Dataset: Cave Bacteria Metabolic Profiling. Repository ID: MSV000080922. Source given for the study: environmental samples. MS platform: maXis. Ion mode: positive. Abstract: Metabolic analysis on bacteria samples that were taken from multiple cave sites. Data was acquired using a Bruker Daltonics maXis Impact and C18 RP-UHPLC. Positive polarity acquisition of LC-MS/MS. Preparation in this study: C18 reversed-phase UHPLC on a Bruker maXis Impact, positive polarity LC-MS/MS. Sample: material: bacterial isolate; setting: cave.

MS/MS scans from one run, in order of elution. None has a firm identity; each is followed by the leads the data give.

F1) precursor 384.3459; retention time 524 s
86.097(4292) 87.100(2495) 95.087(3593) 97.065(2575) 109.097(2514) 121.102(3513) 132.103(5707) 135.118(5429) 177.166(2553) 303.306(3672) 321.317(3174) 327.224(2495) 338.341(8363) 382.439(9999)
Composition C23H46NO3+; not identified further. Confidence 0.96.
Peak formulas, by exact mass: 86.097 C5H12N+ | 95.087 C7H11+ | 97.065 C6H9O+ | 121.102 C9H13+ | 132.103 C6H14NO2+ | 135.118 C10H15+ | 177.166 C13H21+ | 303.306 C22H39+ (loss of CH7NO3) | 321.317 C22H41O+ (loss of CH5NO2) | 338.341 C22H44NO+ (loss of CH2O2)

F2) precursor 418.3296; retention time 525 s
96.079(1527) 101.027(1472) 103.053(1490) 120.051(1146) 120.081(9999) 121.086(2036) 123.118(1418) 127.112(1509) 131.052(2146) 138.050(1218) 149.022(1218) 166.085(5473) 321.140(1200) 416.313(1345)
Likely formula C26H43NO3 ([M+H]+, ion C26H44NO3+). Likely class: Carboxylic acids and derivatives. Confidence 0.89.
Peak formulas, by exact mass: 103.053 C8H7+ | 120.081 C8H10N+ | 123.118 C9H15+ | 127.112 C8H15O+ | 149.022 C8H5O3+ | 166.085 C9H12NO2+

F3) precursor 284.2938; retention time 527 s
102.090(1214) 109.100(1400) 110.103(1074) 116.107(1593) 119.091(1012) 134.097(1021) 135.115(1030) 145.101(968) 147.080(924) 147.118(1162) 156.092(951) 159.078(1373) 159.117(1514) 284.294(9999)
Best ion formula, uncertain: C18H38NO+. This scan alone may not settle the call.

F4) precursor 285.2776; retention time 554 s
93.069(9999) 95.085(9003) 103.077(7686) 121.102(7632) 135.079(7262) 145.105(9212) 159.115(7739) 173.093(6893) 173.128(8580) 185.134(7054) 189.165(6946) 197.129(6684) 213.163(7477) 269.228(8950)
Best ion formula, uncertain: C18H37O2+. This scan alone may not settle the call. Much of the strong signal is not assigned to this ion.

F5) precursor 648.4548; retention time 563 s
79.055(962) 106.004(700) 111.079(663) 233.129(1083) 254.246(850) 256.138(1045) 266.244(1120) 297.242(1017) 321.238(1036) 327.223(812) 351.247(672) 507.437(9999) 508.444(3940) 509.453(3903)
Likely the lipid PE 29:1 (C34H66NO8P, [M+H]+). Confidence 0.78.
Peak formulas, by exact mass: 79.055 C6H7+ | 111.079 C7H11O+ | 233.129 C11H22O3P+ | 254.246 C16H32NO+ | 297.242 C18H33O3+ | 508.444 C28H63NO4P+

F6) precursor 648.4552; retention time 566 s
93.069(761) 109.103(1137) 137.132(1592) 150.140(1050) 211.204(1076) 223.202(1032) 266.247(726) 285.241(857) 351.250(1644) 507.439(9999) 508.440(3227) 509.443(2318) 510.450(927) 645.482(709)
Likely formula C34H66NO8P ([M+H]+, ion C34H67NO8P+). Confidence 0.89.
Peak formulas, by exact mass: 93.069 C7H9+ | 137.132 C10H17+ | 211.204 C14H27O+ | 266.247 C17H32NO+ | 285.241 C17H33O3+ | 351.250 C21H35O4+ | 507.439 C32H59O4+

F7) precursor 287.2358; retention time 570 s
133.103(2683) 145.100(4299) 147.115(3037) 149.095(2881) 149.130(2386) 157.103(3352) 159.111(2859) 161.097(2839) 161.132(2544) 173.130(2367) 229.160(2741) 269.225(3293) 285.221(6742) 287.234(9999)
Composition C20H31O+; not identified further.

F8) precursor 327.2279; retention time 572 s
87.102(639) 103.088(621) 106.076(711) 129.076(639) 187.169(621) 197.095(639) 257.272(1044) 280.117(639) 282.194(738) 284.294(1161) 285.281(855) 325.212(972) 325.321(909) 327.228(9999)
Composition C20H32NaO2+; not identified further. This ion alone may not settle the call.

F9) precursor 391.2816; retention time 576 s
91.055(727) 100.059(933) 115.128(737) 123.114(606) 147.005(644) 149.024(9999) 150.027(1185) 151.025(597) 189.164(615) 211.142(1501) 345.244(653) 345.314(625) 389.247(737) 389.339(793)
[M+H]+ of C24H38O4; a weak lead is Dioctyl Phthalate, CCCCCCCCOC(=O)c1ccccc1C(=O)OCCCCCCCC or something close to it. Confidence 0.55.
Peak formulas, by exact mass: 91.055 C7H7+ | 149.024 C8H5O3+ | 189.164 C14H21+ | 345.244 C22H33O3+ (loss of C2H6O)

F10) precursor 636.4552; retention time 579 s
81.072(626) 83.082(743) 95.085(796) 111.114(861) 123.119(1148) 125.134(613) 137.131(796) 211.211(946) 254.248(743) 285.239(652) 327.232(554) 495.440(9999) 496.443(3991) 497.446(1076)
Best ion formula, uncertain: C33H67NO8P+. Likely class: Glycerophospholipids. Confidence 0.86.
Peak formulas, by exact mass: 81.072 C6H9+ | 95.085 C7H11+ | 123.119 C9H15+ | 125.134 C9H17+ | 137.131 C10H17+ | 254.248 C16H32NO+ | 495.440 C31H59O4+

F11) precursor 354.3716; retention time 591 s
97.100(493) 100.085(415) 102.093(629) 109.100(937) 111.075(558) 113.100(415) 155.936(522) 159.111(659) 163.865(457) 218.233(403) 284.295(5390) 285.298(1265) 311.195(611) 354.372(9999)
Likely formula C23H47NO ([M+H]+, ion C23H48NO+). Confidence 0.77.
Ranked candidates for C23H47NO [M+H]+: amylamine-C18:0, CCCCCCCCCCCCCCCCCC(=O)NCCCCC 0.07 | N-(3-methylbutyl)octadecanamide, CCCCCCCCCCCCCCCCCC(=O)NCCC(C)C 0.06 | not listed 0.87
Peak formulas, by exact mass: 97.100 C7H13+ | 102.093 C5H12NO+ | 109.100 C8H13+ | 284.295 C18H38NO+ (loss of C5H10) | 354.372 C23H48NO+ precursor

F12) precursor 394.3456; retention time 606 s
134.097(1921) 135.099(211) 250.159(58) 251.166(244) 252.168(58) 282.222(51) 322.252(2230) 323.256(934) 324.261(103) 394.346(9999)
Tentatively DODPA, CC(C)(C)CC(C)(C)c1ccc(Nc2ccc(C(C)(C)CC(C)(C)C)cc2)cc1 (C28H43N, [M+H]+). Likely class: Benzene and substituted derivatives. Confidence 0.70.
Ranked candidates for C28H43N [M+H]+: DODPA, CC(C)(C)CC(C)(C)c1ccc(Nc2ccc(C(C)(C)CC(C)(C)C)cc2)cc1 0.70 | CCCCCC(C)(C)c1ccc(Nc2ccc(C(C)(C)CCCCC)cc2)cc1 0.12 | CCC(C)(C)C(C)(C)c1ccc(Nc2ccc(C(C)(C)C(C)(C)CC)cc2)cc1 0.04 | not listed 0.14
Peak formulas, by exact mass: 134.097 C9H12N+ | 322.252 C23H32N+ (loss of C5H12) | 394.346 C28H44N+ precursor

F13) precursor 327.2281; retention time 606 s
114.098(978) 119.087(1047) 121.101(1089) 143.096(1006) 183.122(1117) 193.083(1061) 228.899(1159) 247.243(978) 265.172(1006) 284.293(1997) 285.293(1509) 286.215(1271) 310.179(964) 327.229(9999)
Best ion formula, uncertain: C20H32NaO2+. This ion alone may not settle the call.

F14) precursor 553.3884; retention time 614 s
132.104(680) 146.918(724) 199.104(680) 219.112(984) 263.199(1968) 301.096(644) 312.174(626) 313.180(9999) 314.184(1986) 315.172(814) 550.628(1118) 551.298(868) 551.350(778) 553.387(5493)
[M+Na]+ of C33H54O5; a weak lead is vitamin e succinate, Cc1c(C)c2c(c(C)c1OC(=O)CCC(=O)O)CCC(C)(CCCC(C)CCCC(C)CCCC(C)C)O2 or something close to it. Confidence 0.58.
Ranked candidates for C33H54O5 [M+Na]+: vitamin e succinate, Cc1c(C)c2c(c(C)c1OC(=O)CCC(=O)O)CCC(C)(CCCC(C)CCCC(C)CCCC(C)C)O2 0.58 | not listed 0.42

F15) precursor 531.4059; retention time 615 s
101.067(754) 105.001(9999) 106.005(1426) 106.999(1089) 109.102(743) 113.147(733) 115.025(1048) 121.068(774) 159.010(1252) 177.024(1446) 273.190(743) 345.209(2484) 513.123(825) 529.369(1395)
Best ion formula, uncertain: C30H59O5S+. Confidence 0.60.
Ranked candidates for C30H58O5S [M+H]+: Didodecyl 3,3'-sulphinylbispropionate, CCCCCCCCCCCCOC(=O)CC[S+]([O-])CCC(=O)OCCCCCCCCCCCC 0.48 | not listed 0.52
Peak formulas, by exact mass: 105.001 C3H5O2S+ | 106.999 C2H3O5+ | 109.102 C8H13+ | 121.068 C5H13OS+ | 159.010 C6H7O3S+ | 177.024 C6H9O4S+ | 273.190 C15H29O2S+ | 345.209 C18H33O4S+

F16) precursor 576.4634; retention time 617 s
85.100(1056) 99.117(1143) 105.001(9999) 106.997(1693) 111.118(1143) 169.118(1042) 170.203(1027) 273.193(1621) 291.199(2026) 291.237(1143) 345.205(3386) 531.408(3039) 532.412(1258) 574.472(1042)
Likely formula C32H62O5S ([M+NH4]+, ion C32H66NO5S+). Likely class: Carboxylic acids and derivatives. This scan alone may not settle the call. Confidence 0.90.
Peak formulas, by exact mass: 85.100 C6H13+ | 99.117 C7H15+ | 105.001 C3H5O2S+ | 106.997 C2H3O5+ | 111.118 C8H15+ | 291.237 C16H35O2S+ | 531.408 C30H59O5S+ (loss of C2H7N)

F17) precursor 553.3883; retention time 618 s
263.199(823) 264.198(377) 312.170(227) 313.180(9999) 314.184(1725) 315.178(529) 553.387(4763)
Likely formula C30H58O5S ([M+Na]+, ion C30H58NaO5S+). Confidence 0.71.
Ranked candidates for C30H58O5S [M+Na]+: Didodecyl 3,3'-sulphinylbispropionate, CCCCCCCCCCCCOC(=O)CC[S+]([O-])CCC(=O)OCCCCCCCCCCCC 0.37 | not listed 0.63

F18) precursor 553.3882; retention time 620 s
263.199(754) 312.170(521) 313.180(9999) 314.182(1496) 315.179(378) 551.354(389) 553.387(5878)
Best ion formula, uncertain: C30H58NaO5S+. Confidence 0.71.
Ranked candidates for C30H58O5S [M+Na]+: Didodecyl 3,3'-sulphinylbispropionate, CCCCCCCCCCCCOC(=O)CC[S+]([O-])CCC(=O)OCCCCCCCCCCCC 0.37 | not listed 0.63
Peak formulas, by exact mass: 313.180 C15H30NaO3S+ | 553.387 C30H58NaO5S+ precursor

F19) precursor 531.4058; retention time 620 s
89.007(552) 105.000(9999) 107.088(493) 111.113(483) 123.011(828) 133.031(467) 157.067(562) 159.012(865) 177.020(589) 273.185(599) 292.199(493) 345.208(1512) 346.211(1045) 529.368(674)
Likely formula C30H58O5S ([M+H]+, ion C30H59O5S+). Likely class: Carboxylic acids and derivatives. Confidence 0.84.
Ranked candidates for C30H58O5S [M+H]+: Didodecyl 3,3'-sulphinylbispropionate, CCCCCCCCCCCCOC(=O)CC[S+]([O-])CCC(=O)OCCCCCCCCCCCC 0.29 | CCCCCCCCCCCCOC(=O)CCSCCC(=O)OCCCCCCC(O)CCCCC 0.16 | not listed 0.55
Peak formulas, by exact mass: 89.007 C3H5OS+ | 105.000 C3H5O2S+ | 107.088 C8H11+ | 123.011 C3H7O3S+ | 133.031 C5H9O2S+ | 157.067 C8H13OS+ | 159.012 C6H7O3S+ | 273.185 C18H25O2+ | 345.208 C18H33O4S+

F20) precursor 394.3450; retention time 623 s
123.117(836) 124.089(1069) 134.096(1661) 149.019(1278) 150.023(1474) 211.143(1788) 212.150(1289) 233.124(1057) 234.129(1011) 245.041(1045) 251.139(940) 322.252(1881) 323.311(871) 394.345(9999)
Best ion formula, uncertain: C28H44N+. This scan alone may not settle the call.

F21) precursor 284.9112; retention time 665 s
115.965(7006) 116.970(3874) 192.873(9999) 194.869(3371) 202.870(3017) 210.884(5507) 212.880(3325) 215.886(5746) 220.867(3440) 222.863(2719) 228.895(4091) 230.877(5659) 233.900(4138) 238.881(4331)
Reads as inorganic or metal-containing ion. This scan alone may not settle the call. Confidence 0.74.

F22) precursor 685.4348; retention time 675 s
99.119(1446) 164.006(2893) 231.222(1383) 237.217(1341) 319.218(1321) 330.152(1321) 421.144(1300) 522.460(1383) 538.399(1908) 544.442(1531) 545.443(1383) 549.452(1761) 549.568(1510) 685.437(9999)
Best ion formula, uncertain: C42H63NaO4P+. This ion alone may not settle the call.

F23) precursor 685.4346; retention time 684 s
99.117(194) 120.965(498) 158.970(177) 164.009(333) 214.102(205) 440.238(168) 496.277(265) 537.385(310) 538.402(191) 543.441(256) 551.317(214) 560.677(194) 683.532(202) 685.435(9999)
Composition C42H63NaO4P+; not identified further. This ion alone may not settle the call.

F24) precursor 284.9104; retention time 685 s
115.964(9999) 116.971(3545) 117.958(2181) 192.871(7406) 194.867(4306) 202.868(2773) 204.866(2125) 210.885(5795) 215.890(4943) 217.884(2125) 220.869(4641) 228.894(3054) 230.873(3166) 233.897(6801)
Reads as inorganic or metal-containing ion. Confidence 0.80.

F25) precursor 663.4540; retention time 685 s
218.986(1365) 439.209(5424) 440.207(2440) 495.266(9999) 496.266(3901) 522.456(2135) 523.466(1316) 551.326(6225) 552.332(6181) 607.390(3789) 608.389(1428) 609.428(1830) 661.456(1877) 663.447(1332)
Tentatively Tris(2,4-di-tert-butylphenyl)phosphate, CC(C)(C)c1ccc(OP(=O)(Oc2ccc(C(C)(C)C)cc2C(C)(C)C)Oc2ccc(C(C)(C)C)cc2C(C)(C)C)c(C(C)(C)C)c1 (C42H63O4P, [M+H]+). Likely class: Organic phosphoric acids and derivatives. Confidence 0.64.
Ranked candidates for C42H63O4P [M+H]+: Tris(2,4-di-tert-butylphenyl)phosphate, CC(C)(C)c1ccc(OP(=O)(Oc2ccc(C(C)(C)C)cc2C(C)(C)C)Oc2ccc(C(C)(C)C)cc2C(C)(C)C)c(C(C)(C)C)c1 0.64 | tris(2,6-ditert-butylphenyl) phosphate, CC(C)(C)c1cccc(C(C)(C)C)c1OP(=O)(Oc1c(C(C)(C)C)cccc1C(C)(C)C)Oc1c(C(C)(C)C)cccc1C(C)(C)C 0.04 | not listed 0.32
Peak formulas, by exact mass: 495.266 C30H40O4P+ | 551.326 C34H48O4P+ | 607.390 C38H56O4P+ (loss of C4H8) | 663.447 C42H64O4P+ precursor

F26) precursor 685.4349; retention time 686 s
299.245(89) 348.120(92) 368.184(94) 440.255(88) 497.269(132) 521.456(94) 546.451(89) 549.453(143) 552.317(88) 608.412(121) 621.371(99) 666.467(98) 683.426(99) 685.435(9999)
Composition C42H63NaO4P+; not identified further. This ion alone may not settle the call.

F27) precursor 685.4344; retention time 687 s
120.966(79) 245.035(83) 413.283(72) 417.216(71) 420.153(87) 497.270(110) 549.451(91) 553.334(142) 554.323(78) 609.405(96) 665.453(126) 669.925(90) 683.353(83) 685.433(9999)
Composition C42H63NaO4P+; not identified further. This ion alone may not settle the call.

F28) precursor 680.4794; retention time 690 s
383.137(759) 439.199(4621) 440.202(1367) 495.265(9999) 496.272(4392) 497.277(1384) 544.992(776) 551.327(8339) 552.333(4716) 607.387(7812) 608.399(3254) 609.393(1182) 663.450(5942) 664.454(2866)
Best ion formula, uncertain: C42H67NO4P+. Likely class: Organic phosphoric acids and derivatives. Confidence 0.75.
Peak formulas, by exact mass: 383.137 C22H24O4P+ | 439.199 C26H32O4P+ | 495.265 C30H40O4P+ | 551.327 C34H48O4P+ | 607.387 C38H56O4P+ (loss of C4H11N) | 663.450 C42H64O4P+ (loss of NH3)

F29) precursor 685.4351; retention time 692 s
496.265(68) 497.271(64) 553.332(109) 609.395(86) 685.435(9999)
Composition C42H63NaO4P+; not identified further. This ion alone may not settle the call.

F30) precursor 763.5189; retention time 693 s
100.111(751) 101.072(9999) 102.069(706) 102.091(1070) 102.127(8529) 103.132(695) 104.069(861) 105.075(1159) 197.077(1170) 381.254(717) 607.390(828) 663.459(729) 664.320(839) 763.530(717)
Fragments with one fitting formula: 104.069 C4H10NO2+, 102.127 C6H16N+, 101.072 C4H9N2O+, 100.111 C6H14N+. No formula scored well. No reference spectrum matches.

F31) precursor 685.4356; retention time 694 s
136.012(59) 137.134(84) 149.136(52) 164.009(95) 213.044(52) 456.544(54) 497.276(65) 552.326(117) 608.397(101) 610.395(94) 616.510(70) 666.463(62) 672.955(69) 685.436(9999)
Best ion formula, uncertain: C42H63NaO4P+. This ion alone may not settle the call.
